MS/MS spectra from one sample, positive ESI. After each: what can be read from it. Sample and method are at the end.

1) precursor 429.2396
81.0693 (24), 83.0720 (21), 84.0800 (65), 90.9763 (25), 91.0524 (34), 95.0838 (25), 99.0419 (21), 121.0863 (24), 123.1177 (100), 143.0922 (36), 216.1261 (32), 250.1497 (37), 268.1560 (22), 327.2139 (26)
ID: By mass alone: 143.0922 C5H11N4O+, 121.0863 C5H13O3+, 84.0800 C5H10N+, 81.0693 C6H9+. No formula scored well. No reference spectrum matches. It comes off at 722 s.

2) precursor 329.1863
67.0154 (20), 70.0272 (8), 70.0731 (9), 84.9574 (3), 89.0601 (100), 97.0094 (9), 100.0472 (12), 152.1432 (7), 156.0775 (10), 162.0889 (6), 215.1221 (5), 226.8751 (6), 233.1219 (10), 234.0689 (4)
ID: By mass alone: 152.1432 C10H18N+, 89.0601 C4H9O2+. Candidate ion formulas, none certain: C19H25N2O3+ (34% of fragment height). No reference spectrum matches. It comes off at 730 s.

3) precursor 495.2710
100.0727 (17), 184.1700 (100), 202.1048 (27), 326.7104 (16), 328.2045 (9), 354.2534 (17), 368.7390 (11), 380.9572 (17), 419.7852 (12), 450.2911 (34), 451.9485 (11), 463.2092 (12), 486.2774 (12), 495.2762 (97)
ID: Losses from the precursor: C2H8NO4P to 354.2534. No formula scored well. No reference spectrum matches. It comes off at 708 s.

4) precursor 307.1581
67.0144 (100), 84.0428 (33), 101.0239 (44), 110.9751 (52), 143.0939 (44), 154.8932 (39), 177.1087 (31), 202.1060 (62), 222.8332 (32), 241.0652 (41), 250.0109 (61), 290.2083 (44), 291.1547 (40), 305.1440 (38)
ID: By mass alone: 101.0239 C4H5O3+. No formula scored well. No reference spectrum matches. It comes off at 714 s.

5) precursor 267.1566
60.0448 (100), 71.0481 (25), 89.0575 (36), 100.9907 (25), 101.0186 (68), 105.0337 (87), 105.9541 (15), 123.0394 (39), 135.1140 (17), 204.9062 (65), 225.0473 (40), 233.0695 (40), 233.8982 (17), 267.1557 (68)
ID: Losses from the precursor: C5H8O4 to 135.1140. By mass alone: 60.0448 C2H6NO+. No formula scored well. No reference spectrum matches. It comes off at 720 s.

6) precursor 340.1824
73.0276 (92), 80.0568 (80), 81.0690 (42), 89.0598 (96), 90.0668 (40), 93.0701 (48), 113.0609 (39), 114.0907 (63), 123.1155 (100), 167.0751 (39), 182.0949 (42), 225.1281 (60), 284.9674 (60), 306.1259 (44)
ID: By mass alone: 93.0701 C7H9+, 89.0598 C4H9O2+, 81.0690 C6H9+, 73.0276 C3H5O2+. No formula scored well. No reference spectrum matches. It comes off at 746 s.

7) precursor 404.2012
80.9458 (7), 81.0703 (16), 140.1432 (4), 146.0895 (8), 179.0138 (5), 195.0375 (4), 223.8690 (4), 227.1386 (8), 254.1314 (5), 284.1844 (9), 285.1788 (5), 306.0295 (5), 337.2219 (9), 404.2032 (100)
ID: By mass alone: 140.1432 C9H18N+, 81.0703 C6H9+. No formula scored well. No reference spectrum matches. It comes off at 754 s.

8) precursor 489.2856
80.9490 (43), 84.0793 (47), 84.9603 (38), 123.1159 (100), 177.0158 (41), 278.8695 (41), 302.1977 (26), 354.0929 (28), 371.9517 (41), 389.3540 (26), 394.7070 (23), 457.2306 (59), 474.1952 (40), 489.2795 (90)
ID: By mass alone: 123.1159 C9H15+. No formula scored well. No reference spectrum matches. It comes off at 741 s.

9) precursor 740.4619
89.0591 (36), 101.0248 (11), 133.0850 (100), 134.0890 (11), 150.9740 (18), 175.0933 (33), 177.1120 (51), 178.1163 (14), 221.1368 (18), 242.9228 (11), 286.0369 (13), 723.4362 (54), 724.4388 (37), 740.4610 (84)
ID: Likely HO-PEG16-OH, OCCOCCOCCOCCOCCOCCOCCOCCOCCOCCOCCOCCOCCOCCOCCOCCO (C32H66O17, [M+NH4]+). This scan alone may not settle the call. It comes off at 760 s.
Candidates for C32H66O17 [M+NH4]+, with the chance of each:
  79% HO-PEG16-OH, OCCOCCOCCOCCOCCOCCOCCOCCOCCOCCOCCOCCOCCOCCOCCOCCO
  21% something else
Fragment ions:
  740.4610 C32H70NO17+ precursor
  723.4362 C32H67O17+
  177.1120 C8H17O4+
  133.0850 C6H13O3+
  89.0591 C4H9O2+

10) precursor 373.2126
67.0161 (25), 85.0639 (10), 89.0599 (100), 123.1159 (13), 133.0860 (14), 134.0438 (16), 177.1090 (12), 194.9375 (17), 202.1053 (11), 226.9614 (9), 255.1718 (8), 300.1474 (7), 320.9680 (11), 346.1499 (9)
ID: By mass alone: 133.0860 C6H13O3+, 123.1159 C9H15+, 89.0599 C4H9O2+. No formula scored well. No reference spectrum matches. It comes off at 771 s.

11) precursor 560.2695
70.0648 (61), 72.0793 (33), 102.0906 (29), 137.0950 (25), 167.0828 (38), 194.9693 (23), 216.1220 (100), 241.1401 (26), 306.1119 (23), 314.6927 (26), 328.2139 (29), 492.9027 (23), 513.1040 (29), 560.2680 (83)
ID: By mass alone: 70.0648 C4H8N+. No formula scored well. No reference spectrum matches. It comes off at 698 s.

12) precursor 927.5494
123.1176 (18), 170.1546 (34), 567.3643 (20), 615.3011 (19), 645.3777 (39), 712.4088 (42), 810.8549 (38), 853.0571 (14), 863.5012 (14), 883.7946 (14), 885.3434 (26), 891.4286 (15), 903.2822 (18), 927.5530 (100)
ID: By mass alone: 170.1546 C10H20NO+, 123.1176 C9H15+. No formula scored well. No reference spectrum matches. It comes off at 690 s.

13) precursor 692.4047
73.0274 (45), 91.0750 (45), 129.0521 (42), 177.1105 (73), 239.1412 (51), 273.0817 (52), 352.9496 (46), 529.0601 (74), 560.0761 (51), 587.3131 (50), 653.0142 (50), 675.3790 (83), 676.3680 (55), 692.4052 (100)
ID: Losses from the precursor: NH3 to 675.3790. By mass alone: 91.0750 C4H11O2+. No formula scored well. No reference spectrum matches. It comes off at 725 s.

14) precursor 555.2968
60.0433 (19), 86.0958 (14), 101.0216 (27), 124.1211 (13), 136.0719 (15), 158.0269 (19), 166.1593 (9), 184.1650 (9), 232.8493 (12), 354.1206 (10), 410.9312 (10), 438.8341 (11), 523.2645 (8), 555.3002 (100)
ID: By mass alone: 166.1593 C11H20N+, 86.0958 C5H12N+. No formula scored well. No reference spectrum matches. It comes off at 695 s.

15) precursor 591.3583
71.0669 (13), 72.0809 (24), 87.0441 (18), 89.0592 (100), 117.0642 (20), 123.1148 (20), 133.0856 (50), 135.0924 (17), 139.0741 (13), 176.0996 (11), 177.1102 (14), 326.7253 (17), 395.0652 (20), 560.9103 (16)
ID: Likely HO-PEG13-OH, OCCOCCOCCOCCOCCOCCOCCOCCOCCOCCOCCOCCOCCO (C26H54O14, [M+H]+). It comes off at 719 s.

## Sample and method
Species: Homo sapiens
Instrument: 6540 Q-TOF LC/MS
Sample metadata: treatment: unstimulated control; time: 16 h; material: MAIT cells (CD161+ TCR Va7.2+), intracellular extract
Dataset: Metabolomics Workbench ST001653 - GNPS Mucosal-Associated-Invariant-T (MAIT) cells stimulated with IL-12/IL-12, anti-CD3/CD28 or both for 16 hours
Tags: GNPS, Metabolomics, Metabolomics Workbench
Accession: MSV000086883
